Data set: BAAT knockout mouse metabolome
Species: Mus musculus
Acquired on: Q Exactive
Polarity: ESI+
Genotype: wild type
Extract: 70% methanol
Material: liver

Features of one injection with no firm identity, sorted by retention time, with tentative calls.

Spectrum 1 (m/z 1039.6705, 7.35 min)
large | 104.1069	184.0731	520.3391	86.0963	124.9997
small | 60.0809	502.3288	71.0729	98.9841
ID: Tentative composition C52H101N2O14P2+. Class: Glycerophospholipids.
Peak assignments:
  m/z 184.0731 C5H15NO4P+
  m/z 124.9997 C2H6O4P+
  m/z 104.1069 C5H14NO+
  m/z 86.0963 C5H12N+
  m/z 60.0809 C3H10N+

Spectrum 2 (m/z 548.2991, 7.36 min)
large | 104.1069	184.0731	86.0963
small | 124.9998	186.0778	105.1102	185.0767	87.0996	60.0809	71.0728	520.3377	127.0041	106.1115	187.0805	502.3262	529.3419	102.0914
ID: Small ions: 104.1069 C5H14NO+, 86.0963 C5H12N+, 60.0809 C3H10N+. Often a marker: 104.1069 (choline); isomers are possible.

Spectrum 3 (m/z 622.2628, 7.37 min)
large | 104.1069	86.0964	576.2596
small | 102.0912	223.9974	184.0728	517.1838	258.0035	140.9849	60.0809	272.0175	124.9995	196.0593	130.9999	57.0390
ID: Small ions: 104.1069 C5H14NO+, 102.0912 C5H12NO+, 86.0964 C5H12N+, 60.0809 C3H10N+. Often a marker: 104.1069 (choline); isomers are possible.

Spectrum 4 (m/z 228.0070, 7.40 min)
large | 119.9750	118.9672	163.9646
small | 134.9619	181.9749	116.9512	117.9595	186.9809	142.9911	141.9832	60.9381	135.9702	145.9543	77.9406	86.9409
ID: Likely inorganic or metal-containing ion.

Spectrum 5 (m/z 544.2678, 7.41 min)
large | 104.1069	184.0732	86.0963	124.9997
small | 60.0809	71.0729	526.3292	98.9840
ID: Formula candidates: C26H43NO9P+ 0.12. Small ions: 104.1069 C5H14NO+, 86.0963 C5H12N+, 60.0809 C3H10N+. Often a marker: 104.1069 (choline); isomers are possible.

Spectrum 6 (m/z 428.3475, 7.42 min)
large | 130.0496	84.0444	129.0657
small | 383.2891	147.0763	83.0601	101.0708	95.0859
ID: A weak lead: FA 18:1 amide of glutamine, C23H42N2O4, [M+NH4]+.
Peak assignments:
  m/z 383.2891 C21H39N2O4+ (loss of C2H7N)
  m/z 147.0763 C5H11N2O3+
  m/z 130.0496 C5H8NO3+
  m/z 129.0657 C5H9N2O2+
  m/z 101.0708 C4H9N2O+
  m/z 95.0859 C7H11+
  m/z 84.0444 C4H6NO+
  m/z 83.0601 C4H7N2+

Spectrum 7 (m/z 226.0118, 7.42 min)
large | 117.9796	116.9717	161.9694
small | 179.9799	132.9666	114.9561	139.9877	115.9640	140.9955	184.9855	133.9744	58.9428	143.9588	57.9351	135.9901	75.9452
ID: Likely inorganic or metal-containing ion.

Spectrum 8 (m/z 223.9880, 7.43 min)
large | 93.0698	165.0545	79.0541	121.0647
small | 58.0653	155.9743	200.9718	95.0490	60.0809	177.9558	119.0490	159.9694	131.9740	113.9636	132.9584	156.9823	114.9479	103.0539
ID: Likely inorganic or metal-containing ion. A better scan would help confirm this.

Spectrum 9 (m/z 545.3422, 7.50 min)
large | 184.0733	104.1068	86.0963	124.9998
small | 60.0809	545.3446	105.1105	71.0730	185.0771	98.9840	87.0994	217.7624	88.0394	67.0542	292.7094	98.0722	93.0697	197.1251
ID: Tentative composition C26H52NNaO7P+. The selected precursor is its M+1 isotope peak.

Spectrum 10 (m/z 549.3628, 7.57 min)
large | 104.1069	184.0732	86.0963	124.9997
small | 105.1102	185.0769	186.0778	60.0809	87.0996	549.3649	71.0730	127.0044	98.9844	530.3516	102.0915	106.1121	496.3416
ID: Small ions: 104.1069 C5H14NO+, 86.0963 C5H12N+, 60.0809 C3H10N+. Often a marker: 104.1069 (choline); isomers are possible.

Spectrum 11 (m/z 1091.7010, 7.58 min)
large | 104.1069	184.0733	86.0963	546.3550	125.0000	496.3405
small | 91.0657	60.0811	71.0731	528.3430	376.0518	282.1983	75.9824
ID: A weak lead: LPC 20:3, C28H52NO7P, [2M+H]+. Another ion of the same compound would help confirm this.
Peak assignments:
  m/z 184.0733 C5H15NO4P+
  m/z 125.0000 C2H6O4P+
  m/z 104.1069 C5H14NO+
  m/z 86.0963 C5H12N+
  m/z 60.0811 C3H10N+

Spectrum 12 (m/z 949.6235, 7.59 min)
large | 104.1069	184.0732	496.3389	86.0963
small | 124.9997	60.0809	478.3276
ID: Small ions: 104.1069 C5H14NO+, 86.0963 C5H12N+, 60.0809 C3H10N+. Often a marker: 104.1069 (choline); isomers are possible.

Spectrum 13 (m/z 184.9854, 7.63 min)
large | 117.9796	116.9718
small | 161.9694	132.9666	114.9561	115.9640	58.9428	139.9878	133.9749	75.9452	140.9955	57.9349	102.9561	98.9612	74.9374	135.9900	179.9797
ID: Likely inorganic or metal-containing ion.

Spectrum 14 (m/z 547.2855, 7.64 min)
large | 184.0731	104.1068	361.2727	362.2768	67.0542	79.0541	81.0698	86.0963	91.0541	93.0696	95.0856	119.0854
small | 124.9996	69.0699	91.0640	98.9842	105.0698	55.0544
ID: A weak lead: LPS 20:4, C26H44NO9P, [M+H]+. The selected precursor is its M+1 isotope peak.

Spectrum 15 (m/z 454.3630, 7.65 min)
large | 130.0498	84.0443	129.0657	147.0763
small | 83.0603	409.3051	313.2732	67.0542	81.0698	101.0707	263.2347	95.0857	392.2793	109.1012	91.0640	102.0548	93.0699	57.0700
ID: Likely formula C25H44N2O4 ([M+NH4]+, ion C25H48N3O4+). Class: Carboxylic acids and derivatives.
Peak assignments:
  m/z 409.3051 C23H41N2O4+ (loss of C2H7N)
  m/z 313.2732 C19H37O3+ (loss of C6H11N3O)
  m/z 263.2347 C16H29N3+•
  m/z 147.0763 C5H11N2O3+
  m/z 130.0498 C5H8NO3+
  m/z 129.0657 C5H9N2O2+
  m/z 109.1012 C8H13+
  m/z 102.0548 C4H8NO2+
  m/z 101.0707 C4H9N2O+
  m/z 95.0857 C7H11+
  m/z 93.0699 C7H9+
  m/z 84.0443 C4H6NO+
  m/z 83.0603 C4H7N2+
  m/z 81.0698 C6H9+
  m/z 67.0542 C5H7+
  m/z 57.0700 C4H9+
